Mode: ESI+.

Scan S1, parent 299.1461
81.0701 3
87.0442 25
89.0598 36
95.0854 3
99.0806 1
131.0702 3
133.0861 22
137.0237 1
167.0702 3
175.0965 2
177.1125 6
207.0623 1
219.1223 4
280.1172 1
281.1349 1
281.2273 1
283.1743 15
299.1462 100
Best ion formula, uncertain: C13H24NaO6+. A better scan would help confirm this. Estimated probability 0.82. Elutes at 43 s.

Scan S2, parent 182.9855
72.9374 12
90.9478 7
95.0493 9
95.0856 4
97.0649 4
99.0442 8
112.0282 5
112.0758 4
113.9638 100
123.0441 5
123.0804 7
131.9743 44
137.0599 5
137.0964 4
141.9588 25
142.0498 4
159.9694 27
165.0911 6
Likely iron adduct ion: FeC5H7N2O2+. A better scan would help confirm this. Estimated probability 0.92. Elutes at 45 s.

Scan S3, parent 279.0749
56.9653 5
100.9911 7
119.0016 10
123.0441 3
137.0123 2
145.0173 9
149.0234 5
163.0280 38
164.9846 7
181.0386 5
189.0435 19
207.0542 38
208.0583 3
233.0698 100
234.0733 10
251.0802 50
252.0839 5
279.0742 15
Reads as metal adduct ion. Estimated probability 0.60. Elutes at 38 s.

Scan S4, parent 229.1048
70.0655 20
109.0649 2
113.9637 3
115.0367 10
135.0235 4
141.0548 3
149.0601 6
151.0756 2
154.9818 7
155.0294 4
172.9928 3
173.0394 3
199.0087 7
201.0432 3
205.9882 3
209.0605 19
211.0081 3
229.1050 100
Fragments with one fitting formula: 70.0655 C4H8N+. Often a marker: 70.0655 (proline immonium); isomers are possible. Elutes at 41 s.

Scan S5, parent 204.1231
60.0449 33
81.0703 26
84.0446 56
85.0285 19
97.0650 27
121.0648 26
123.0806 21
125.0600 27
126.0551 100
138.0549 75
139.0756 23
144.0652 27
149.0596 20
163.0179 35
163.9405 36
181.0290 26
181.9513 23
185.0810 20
Composition C9H18NO4+; not identified further. A better scan would help confirm this. Estimated probability 0.91. Elutes at 45 s.

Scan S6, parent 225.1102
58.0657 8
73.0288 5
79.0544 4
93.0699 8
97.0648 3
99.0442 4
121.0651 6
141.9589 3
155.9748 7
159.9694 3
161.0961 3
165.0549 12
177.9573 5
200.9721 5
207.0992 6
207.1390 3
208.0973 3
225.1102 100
Neutral losses: H2O to 207.0992. Likely formula C10H18O4 ([M+Na]+, ion C10H18NaO4+). Elutes at 44 s.

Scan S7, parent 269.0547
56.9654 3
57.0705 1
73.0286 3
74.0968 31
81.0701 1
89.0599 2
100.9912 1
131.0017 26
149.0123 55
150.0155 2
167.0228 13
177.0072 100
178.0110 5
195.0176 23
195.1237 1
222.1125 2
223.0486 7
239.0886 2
Reads as metal adduct ion. Estimated probability 0.77. Elutes at 41 s.

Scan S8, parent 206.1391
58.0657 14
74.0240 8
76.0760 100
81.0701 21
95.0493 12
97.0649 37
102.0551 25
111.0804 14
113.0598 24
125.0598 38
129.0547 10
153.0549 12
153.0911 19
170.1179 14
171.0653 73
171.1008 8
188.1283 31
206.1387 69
Neutral losses: H2O to 188.1283, 2 H2O to 170.1179. [M+H]+ of C9H19NO4; probably Dexpanthenol, CC(C)(CO)C(O)C(=O)NCCCO or a near isomer. Estimated probability 0.75. Elutes at 39 s.
Chance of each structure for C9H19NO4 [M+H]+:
  Dexpanthenol, CC(C)(CO)C(O)C(=O)NCCCO (48%)
  2,4-dihydroxy-N-(3-hydroxypropyl)-2,3-dimethylbutanamide, CC(CO)C(C)(O)C(=O)NCCCO (4%)
  CC(C)(CO)C(O)C(=O)OCCCN (in silico) (3%)
  not listed (45%)

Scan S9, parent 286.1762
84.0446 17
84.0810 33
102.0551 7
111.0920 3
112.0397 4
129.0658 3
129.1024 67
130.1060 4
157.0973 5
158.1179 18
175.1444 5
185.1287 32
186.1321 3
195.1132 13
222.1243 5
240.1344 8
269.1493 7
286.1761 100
Neutral losses: NH3 to 269.1493, C2H6O to 240.1344, C3H9NO2 to 195.1132. Likely formula C13H23N3O4 ([M+H]+, ion C13H24N3O4+). Class: Carboxylic acids and derivatives. A better scan would help confirm this. Estimated probability 0.90. Elutes at 34 s.
Chance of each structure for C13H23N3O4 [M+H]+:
  Ala-Val-Pro, CC(N)C(=O)NC(C(=O)N1CCCC1C(=O)O)C(C)C (42%)
  Val-Ala-Pro, CC(NC(=O)C(N)C(C)C)C(=O)N1CCCC1C(=O)O (3%)
  CC(C)CC(N)C(=O)NCC(=O)N1CCCC1C(=O)O (3%)
  not listed (52%)

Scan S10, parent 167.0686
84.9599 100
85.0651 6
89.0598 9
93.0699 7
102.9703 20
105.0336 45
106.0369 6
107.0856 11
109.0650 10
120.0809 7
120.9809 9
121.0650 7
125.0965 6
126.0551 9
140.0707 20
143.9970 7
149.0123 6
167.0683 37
Best ion formula, uncertain: C7H12NaO3+. This ion alone may not settle the call. Some main peaks are unassigned, so the spectrum may be mixed. Elutes at 40 s.

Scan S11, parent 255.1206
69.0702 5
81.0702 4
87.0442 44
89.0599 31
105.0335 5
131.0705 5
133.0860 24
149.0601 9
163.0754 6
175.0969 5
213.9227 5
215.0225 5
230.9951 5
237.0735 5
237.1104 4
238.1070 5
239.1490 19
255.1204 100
Likely formula C11H20O5 ([M+Na]+, ion C11H20NaO5+). A better scan would help confirm this. Estimated probability 0.77. Elutes at 43 s.

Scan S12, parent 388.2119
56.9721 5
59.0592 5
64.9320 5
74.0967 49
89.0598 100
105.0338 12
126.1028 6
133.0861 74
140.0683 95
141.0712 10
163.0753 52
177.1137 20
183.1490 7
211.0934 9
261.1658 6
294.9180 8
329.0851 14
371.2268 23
Best ion formula, uncertain: C22H30NO5+. A better scan would help confirm this. Estimated probability 0.77. Elutes at 46 s.

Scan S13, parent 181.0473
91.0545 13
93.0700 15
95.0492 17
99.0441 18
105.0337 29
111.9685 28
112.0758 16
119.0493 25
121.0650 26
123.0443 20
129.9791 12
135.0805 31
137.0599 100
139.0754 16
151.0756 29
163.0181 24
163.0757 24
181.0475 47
No confident match or formula. Elutes at 46 s.

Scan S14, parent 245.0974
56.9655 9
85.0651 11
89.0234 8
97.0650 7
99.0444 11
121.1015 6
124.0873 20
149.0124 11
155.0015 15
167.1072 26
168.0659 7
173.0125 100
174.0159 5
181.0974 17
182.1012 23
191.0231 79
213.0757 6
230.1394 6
Best ion formula, uncertain: C10H17N2O3S+. A better scan would help confirm this. Elutes at 33 s.

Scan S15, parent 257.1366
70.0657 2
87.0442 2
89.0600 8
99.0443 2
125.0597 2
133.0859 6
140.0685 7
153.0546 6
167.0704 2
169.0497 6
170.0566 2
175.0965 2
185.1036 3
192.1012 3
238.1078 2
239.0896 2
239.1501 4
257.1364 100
Fragments with one fitting formula: 89.0600 C4H9O2+, 87.0442 C4H7O2+, 70.0657 C4H8N+. Often a marker: 89.0600 (polyethylene glycol unit), 70.0657 (proline immonium); isomers are possible. Elutes at 33 s.

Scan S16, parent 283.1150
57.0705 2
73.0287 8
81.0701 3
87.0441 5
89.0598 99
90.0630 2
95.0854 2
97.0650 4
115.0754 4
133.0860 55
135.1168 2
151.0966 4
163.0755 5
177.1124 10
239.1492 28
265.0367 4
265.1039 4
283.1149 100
Assigned ions: 177.1124 C8H17O4+, 133.0860 C6H13O3+, 89.0598 C4H9O2+, 73.0287 C3H5O2+. Best ion formula, uncertain: C12H20NaO6+. Estimated probability 0.52. Elutes at 46 s.

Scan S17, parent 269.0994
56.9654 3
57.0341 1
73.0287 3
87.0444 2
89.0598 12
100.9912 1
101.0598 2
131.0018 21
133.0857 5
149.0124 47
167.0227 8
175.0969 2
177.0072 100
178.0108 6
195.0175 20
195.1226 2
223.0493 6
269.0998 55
Best ion formula, uncertain: C11H18NaO6+. A better scan would help confirm this. Some main peaks are unassigned, so the spectrum may be mixed. Elutes at 47 s.

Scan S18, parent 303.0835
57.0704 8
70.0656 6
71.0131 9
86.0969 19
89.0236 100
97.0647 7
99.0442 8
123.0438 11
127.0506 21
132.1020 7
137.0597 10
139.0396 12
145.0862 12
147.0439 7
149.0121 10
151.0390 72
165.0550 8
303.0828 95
Neutral losses: C6H8O6 to 127.0506. Fragments with one fitting formula: 139.0396 C7H7O3+, 89.0236 C3H5O3+, 86.0969 C5H12N+, 71.0131 C3H3O2+, 57.0704 C4H9+. Often a marker: 86.0969 (leucine or isoleucine immonium); isomers are possible. Candidate ion formulas, none certain: C11H15N2O8+ (93% of fragment height); C12H19N2O3S2+ (93% of fragment height). Elutes at 46 s.

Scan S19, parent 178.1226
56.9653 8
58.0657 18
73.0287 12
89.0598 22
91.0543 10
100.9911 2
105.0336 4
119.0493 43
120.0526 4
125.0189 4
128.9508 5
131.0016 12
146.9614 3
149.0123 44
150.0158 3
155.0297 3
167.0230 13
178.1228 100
Neutral losses: C3H9N to 119.0493. Main product ions: 119.0493 C8H7O+, 105.0336 C7H5O+, 91.0543 C7H7+, 58.0657 C3H8N+. Likely formula C11H16NO ([M]+, ion C11H16NO+). Elutes at 40 s.

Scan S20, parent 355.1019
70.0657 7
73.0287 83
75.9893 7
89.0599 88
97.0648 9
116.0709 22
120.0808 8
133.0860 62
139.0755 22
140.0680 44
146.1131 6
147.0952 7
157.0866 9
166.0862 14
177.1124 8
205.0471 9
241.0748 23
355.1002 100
Fragments: 89.0599 C4H9O2+, 73.0287 C3H5O2+. Best ion formula, uncertain: C14H20NaO9+. Estimated probability 0.58. Elutes at 35 s.
Chance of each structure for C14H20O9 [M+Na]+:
  Koaburaside, COc1cc(OC2OC(CO)C(O)C(O)C2O)cc(OC)c1O (23%)
  Leonuriside A, COc1cc(O)cc(OC)c1OC1OC(CO)C(O)C(O)C1O (6%)
  not listed (71%)

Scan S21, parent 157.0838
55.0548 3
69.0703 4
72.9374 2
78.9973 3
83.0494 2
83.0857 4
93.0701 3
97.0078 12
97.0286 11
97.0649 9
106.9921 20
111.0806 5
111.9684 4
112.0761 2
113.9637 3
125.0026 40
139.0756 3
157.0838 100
Assigned ions: 97.0649 C6H9O+, 69.0703 C5H9+. Best ion formula, uncertain: C6H14NaO3+. Elutes at 44 s.

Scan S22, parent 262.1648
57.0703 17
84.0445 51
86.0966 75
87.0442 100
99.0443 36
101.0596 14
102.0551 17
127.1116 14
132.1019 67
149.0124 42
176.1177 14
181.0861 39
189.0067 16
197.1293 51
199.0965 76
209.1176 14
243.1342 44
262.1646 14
Best ion formula, uncertain: C12H24NO5+. A better scan would help confirm this. Estimated probability 0.84. Elutes at 44 s.

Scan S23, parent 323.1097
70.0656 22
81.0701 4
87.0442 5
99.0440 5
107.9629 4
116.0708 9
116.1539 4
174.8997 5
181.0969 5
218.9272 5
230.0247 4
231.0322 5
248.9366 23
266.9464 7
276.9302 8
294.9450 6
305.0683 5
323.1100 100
Fragments with one fitting formula: 116.0708 C5H10NO2+, 87.0442 C4H7O2+, 81.0701 C6H9+, 70.0656 C4H8N+. Often a marker: 70.0656 (proline immonium); isomers are possible. Elutes at 45 s.

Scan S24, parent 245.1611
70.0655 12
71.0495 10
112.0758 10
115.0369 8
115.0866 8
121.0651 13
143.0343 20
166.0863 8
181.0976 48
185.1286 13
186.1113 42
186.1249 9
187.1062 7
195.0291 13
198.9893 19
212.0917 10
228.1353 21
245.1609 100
Neutral losses: NH3 to 228.1353. Likely formula C10H20N4O3 ([M+H]+, ion C10H21N4O3+). Class: Carboxylic acids and derivatives. Estimated probability 0.86. Elutes at 35 s.
Chance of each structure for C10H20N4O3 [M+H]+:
  CCOC(=O)C(CCCN=C(N)N)NC(C)=O (15%)
  not listed (85%)

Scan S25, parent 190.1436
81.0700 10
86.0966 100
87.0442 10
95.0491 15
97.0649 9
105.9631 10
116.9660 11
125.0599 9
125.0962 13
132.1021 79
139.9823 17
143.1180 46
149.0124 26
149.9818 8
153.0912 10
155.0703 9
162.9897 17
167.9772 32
Best ion formula, uncertain: C9H20NO3+. Estimated probability 0.86. Elutes at 43 s.

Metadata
Organism or sample type: Homo sapiens
Mass spectrometer: Q Exactive
Study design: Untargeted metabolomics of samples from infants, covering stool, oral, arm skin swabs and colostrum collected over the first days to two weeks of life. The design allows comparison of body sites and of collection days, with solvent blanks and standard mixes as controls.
Time: day 2
Material: feces
Method: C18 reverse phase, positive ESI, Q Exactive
Extract: ethanol-water (9:1)
Accession: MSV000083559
